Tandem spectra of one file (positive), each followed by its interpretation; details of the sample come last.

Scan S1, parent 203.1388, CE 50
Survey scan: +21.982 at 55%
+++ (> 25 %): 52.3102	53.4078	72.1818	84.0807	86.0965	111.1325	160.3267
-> Likely formula C9H18N2O3 ([M+H]+, ion C9H19N2O3+). Much of the strong signal is not assigned to this ion. Eluted at 15.4 min.

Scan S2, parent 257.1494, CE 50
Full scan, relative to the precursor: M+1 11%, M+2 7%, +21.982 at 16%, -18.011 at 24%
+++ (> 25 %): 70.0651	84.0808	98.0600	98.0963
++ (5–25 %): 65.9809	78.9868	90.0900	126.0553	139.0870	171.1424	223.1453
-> Likely formula C12H20N2O4 ([M+H]+, ion C12H21N2O4+). Likely class: Carboxylic acids and derivatives. Confidence 0.74. Eluted at 15.4 min.
Candidates for C12H20N2O4 [M+H]+, with the chance of each: CCC(C)C(NC(=O)CN1CCCC1=O)C(=O)O: 10% | CC(C)CC(NC(=O)C1CCCN1C=O)C(=O)O (in silico): 6% | CCC(C)C(NC(=O)C1CCCN1C=O)C(=O)O (in silico): 5% | CC(C)CC(NC(=O)CN1CCCC1=O)C(=O)O: 3% | none of these: 76%
Peak assignments: 70.0651 C4H8N+ | 84.0808 C5H10N+ | 98.0600 C5H8NO+ | 98.0963 C6H12N+ | 126.0553 C6H8NO2+ | 139.0870 C7H11N2O+

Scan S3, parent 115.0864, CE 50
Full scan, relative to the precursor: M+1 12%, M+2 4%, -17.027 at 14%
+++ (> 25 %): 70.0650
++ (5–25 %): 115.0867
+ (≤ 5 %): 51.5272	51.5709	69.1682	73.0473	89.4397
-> Likely formula C5H10N2O ([M+H]+, ion C5H11N2O+). Likely class: Carboxylic acids and derivatives. A better scan would help confirm this. Confidence 0.78. Eluted at 15.4 min.
Candidates for C5H10N2O [M+H]+, with the chance of each: prolinamide, NC(=O)C1CCCN1: 29% | none of these: 71%
Peak assignments: 70.0650 C4H8N+ | 115.0867 precursor

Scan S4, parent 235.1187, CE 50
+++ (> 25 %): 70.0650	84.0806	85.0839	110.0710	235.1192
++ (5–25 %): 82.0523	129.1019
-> Likely Cyclo(his-pro), O=C1C(Cc2cnc[nH]2)N=C(O)C2CCCN12 (C11H14N4O2, [M+H]+). Confidence 0.88. The spectrum may be mixed. Eluted at 15.4 min.
Candidates for C11H14N4O2 [M+H]+, with the chance of each: Cyclo(his-pro), O=C1C(Cc2cnc[nH]2)N=C(O)C2CCCN12: 88% | none of these: 12%
Peak assignments: 70.0650 C4H8N+ pyrrolinium (proline/pyrrolidine immonium) | 84.0806 C5H10N+ | 110.0710 C5H8N3+ histidine immonium | 235.1192 precursor

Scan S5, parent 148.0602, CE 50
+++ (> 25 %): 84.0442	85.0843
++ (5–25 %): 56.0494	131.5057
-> Composition C5H10NO4+; not identified further. Likely class: Carboxylic acids and derivatives. Possibly formed in the source. Confidence 1.00. The spectrum may be mixed. Eluted at 15.4 min.
Peak assignments: 56.0494 C3H6N+ | 84.0442 C4H6NO+

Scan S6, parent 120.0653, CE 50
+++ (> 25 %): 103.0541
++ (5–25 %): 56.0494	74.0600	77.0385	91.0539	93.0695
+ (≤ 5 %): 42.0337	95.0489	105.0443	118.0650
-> Composition C4H10NO3+; not identified further. The spectrum may be mixed. Eluted at 15.5 min.

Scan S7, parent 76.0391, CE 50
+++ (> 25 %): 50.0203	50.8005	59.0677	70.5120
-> Composition C2H6NO2+; not identified further. A better scan would help confirm this. Much of the strong signal is not assigned to this ion. Eluted at 15.5 min.

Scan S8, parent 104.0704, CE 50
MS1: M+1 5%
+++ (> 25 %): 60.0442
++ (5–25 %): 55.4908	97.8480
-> Likely formula C4H9NO2 ([M+H]+, ion C4H10NO2+). A better scan would help confirm this. Confidence 0.78. Eluted at 15.5 min.
Candidates for C4H6O2 [M+NH4]+, with the chance of each: CC(=O)C(C)=O: 13% | none of these: 87%
Peak assignments: 60.0442 C2H6NO+

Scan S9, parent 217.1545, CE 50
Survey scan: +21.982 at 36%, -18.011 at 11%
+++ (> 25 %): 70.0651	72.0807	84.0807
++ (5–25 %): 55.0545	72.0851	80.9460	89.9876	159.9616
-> Likely formula C10H20N2O3 ([M+H]+, ion C10H21N2O3+). Confidence 0.85. Eluted at 15.5 min.
Candidates for C10H20N2O3 [M+H]+, with the chance of each: Valylvaline, CC(C)C(N)C(=O)NC(C(=O)O)C(C)C: 12% | none of these: 88%
Peak assignments: 55.0545 C4H7+ | 70.0651 C4H8N+ | 72.0807 C4H10N+ | 84.0807 C5H10N+

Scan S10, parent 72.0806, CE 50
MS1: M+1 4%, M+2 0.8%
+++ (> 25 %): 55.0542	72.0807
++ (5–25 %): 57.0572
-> Composition C4H10N+; not identified further. Confidence 1.00. Eluted at 15.5 min.
Peak assignments: 55.0542 C4H7+ | 72.0807 precursor

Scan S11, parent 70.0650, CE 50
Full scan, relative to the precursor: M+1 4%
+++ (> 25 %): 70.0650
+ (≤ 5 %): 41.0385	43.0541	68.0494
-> Composition C4H8N+; not identified further. Possibly formed in the source. Confidence 0.99. Eluted at 15.5 min.
Peak assignments: 41.0385 C3H5+ | 43.0541 C3H7+ | 70.0650 precursor

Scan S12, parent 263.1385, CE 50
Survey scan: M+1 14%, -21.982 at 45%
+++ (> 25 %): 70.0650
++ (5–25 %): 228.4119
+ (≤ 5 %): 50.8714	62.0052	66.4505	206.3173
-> Likely formula C14H18N2O3 ([M+H]+, ion C14H19N2O3+). A better scan would help confirm this. Confidence 0.91. Eluted at 15.5 min.
Candidates for C14H18N2O3 [M+H]+, with the chance of each: Prolylyphenylalanine, O=C(O)C(Cc1ccccc1)NC(=O)C1CCCN1: 29% | none of these: 71%
Peak assignments: 70.0650 C4H8N+

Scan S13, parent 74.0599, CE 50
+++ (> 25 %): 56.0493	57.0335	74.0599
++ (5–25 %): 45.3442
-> Likely formula C3H7NO ([M+H]+, ion C3H8NO+). Confidence 0.89. Eluted at 15.5 min.
Candidates for C3H7NO [M+H]+, with the chance of each: Aminoacetone, CC(=O)CN: 39% | Propanamide, CCC(N)=O: 9% | 2-aminoprop-2-en-1-ol, C=C(N)CO: 3% | none of these: 49%
Peak assignments: 56.0493 C3H6N+ | 57.0335 C3H5O+ | 74.0599 precursor

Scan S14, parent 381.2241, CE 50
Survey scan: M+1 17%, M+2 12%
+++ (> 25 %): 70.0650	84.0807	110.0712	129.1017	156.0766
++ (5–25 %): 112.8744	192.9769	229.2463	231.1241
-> [M+H]+ of C17H28N6O4; a weak lead is NCCCCC(NC(=O)C1CCCN1)C(=O)NC(Cc1cnc[nH]1)C(=O)O or something close to it. Confidence 0.67. Eluted at 15.5 min.
Candidates for C17H28N6O4 [M+H]+, with the chance of each: NCCCCC(NC(=O)C1CCCN1)C(=O)NC(Cc1cnc[nH]1)C(=O)O: 67% | none of these: 33%
Peak assignments: 70.0650 C4H8N+ | 84.0807 C5H10N+ | 110.0712 C5H8N3+ | 129.1017 C6H13N2O+ | 156.0766 C6H10N3O2+ | 231.1241 C12H15N4O+

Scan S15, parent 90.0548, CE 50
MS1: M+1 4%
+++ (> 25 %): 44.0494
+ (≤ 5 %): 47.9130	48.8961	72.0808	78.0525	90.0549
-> [M+H]+ of C3H7NO2; a weak lead is Sarcosine, CNCC(=O)O or something close to it. Confidence 0.52. Eluted at 15.5 min.
Candidates for C3H7NO2 [M+H]+, with the chance of each: Sarcosine, CNCC(=O)O: 37% | none of these: 63%
Peak assignments: 44.0494 C2H6N+ | 90.0549 precursor

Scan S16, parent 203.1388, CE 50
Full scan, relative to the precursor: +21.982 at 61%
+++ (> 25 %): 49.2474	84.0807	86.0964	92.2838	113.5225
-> Composition C9H19N2O3+; not identified further. A better scan would help confirm this. Confidence 0.95. Eluted at 15.5 min.
Candidates for C9H18N2O3 [M+H]+, with the chance of each: Leu-ala, CC(C)CC(N)C(=O)NC(C)C(=O)O: 11% | Ala-Ile, CCC(C)C(NC(=O)C(C)N)C(=O)O: 3% | none of these: 86%
Peak assignments: 84.0807 C5H10N+ | 86.0964 C5H12N+

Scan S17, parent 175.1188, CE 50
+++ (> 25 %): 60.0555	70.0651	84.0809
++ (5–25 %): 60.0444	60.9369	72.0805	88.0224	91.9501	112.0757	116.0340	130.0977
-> Likely Arginine, NC(N)=NCCCC(N)C(=O)O (C6H14N4O2, [M+H]+). Confidence 0.72. The spectrum may be mixed. Eluted at 15.5 min.
Candidates for C6H14N4O2 [M+H]+, with the chance of each: Arginine, NC(N)=NCCCC(N)C(=O)O: 72% | none of these: 28%
Peak assignments: 60.0444 C2H6NO+ | 70.0651 C4H8N+ | 72.0805 C4H10N+ | 84.0809 C5H10N+ | 130.0977 C5H12N3O+

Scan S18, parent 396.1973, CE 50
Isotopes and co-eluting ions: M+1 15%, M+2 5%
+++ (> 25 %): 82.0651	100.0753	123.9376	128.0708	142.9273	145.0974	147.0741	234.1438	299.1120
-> Likely formula C15H29N3O9 ([M+H]+, ion C15H30N3O9+). Confidence 0.77. Eluted at 15.5 min.
Peak assignments: 82.0651 C5H8N+ | 100.0753 C5H10NO+ | 128.0708 C6H10NO2+ | 145.0974 C6H13N2O2+ | 234.1438 C9H20N3O4+ | 299.1120 C14H19O7+

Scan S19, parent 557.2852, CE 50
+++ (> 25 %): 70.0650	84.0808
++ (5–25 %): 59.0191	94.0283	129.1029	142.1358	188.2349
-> Fragments with one fitting formula: 94.0283 C5H4NO+, 84.0808 C5H10N+, 70.0650 C4H8N+. Often a marker: 84.0808 (lysine or pipecolate immonium), 70.0650 (proline immonium); isomers are possible. Tentative formulas, best first: C30H41N2O8+, score 0.17. Eluted at 15.5 min.

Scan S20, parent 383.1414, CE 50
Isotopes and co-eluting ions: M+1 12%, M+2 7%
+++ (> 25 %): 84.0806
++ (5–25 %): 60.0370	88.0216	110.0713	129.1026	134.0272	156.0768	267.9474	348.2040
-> Fragments with one fitting formula: 156.0768 C6H10N3O2+, 129.1026 C6H13N2O+, 110.0713 C5H8N3+, 84.0806 C5H10N+. Often a marker: 110.0713 (histidine immonium), 84.0806 (lysine or pipecolate immonium); isomers are possible. Eluted at 15.6 min.

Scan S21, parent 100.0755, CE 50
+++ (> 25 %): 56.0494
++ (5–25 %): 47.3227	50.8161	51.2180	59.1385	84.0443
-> Composition C5H10NO+; not identified further. Confidence 0.99. Eluted at 15.6 min.
Peak assignments: 56.0494 C3H6N+ | 84.0443 C4H6NO+

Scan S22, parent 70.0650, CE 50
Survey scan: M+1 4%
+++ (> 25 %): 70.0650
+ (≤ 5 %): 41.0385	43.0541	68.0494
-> Composition C4H8N+; not identified further. Possibly formed in the source. Confidence 0.99. Eluted at 15.6 min.
Peak assignments: 41.0385 C3H5+ | 43.0541 C3H7+ | 70.0650 precursor

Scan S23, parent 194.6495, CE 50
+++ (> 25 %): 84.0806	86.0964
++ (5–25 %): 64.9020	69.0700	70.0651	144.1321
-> Reads as multiply charged ion. This ion alone may not settle the call. Confidence 0.90. Eluted at 15.6 min.

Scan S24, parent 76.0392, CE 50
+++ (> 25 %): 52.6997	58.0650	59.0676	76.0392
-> Ion formula probably C2H6NO2+. Much of the strong signal is not assigned to this ion. Eluted at 15.6 min.

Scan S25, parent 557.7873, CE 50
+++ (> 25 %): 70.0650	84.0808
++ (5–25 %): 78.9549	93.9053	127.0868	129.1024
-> Fragments with one fitting formula: 129.1024 C6H13N2O+, 127.0868 C6H11N2O+, 84.0808 C5H10N+, 70.0650 C4H8N+. Often a marker: 84.0808 (lysine or pipecolate immonium), 70.0650 (proline immonium); isomers are possible. Eluted at 15.6 min.

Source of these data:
Sample origin: Escherichia coli
Acquired on: Thermo Orbitrap Exploris 240
Treatment: untreated growth control
Strain: clinical isolate
Time: 4 h
Material: culture supernatant
Dataset: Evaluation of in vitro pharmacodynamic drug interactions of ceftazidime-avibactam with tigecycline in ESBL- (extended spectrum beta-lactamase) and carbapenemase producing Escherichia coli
